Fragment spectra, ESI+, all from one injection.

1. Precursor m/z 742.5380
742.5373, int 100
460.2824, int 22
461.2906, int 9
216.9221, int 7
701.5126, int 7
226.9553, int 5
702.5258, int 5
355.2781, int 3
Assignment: Ion formula probably C39H78NNaO8P+. A better scan would help confirm this. Observed at 11.0 min.

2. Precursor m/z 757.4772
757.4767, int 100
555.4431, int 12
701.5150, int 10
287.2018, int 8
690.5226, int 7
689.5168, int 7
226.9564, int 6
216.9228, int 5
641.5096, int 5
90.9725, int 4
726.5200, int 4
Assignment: Probably PS 33:5, C39H66NO10P, as [M+NH4]+. Observed at 11.1 min.
Annotated peaks: 226.9564: C4H4O9P+ | 287.2018: C19H27O2+ | 641.5096: C36H69N2O7+ (C3HO3P lost) | 757.4767: C39H70N2O10P+ (precursor)

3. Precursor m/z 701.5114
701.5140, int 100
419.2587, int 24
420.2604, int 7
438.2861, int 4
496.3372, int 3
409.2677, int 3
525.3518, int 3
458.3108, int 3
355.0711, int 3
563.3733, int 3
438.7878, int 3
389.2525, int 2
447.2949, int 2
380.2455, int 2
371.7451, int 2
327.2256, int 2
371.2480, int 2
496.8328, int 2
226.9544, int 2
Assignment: Candidate ion formulas, none certain: C39H74O8P+, score 0.19. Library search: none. Observed at 10.9 min.

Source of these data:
Species: Homo sapiens
MS platform: maXis
Preparation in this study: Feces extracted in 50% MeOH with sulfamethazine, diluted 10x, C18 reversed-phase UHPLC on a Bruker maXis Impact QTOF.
Sample: material: feces; treatment: with buffer; clinical group: HIV infection with opioid and methamphetamine addiction; method: C18 RP-UHPLC, Bruker maXis Impact; extract: 50% methanol
Project: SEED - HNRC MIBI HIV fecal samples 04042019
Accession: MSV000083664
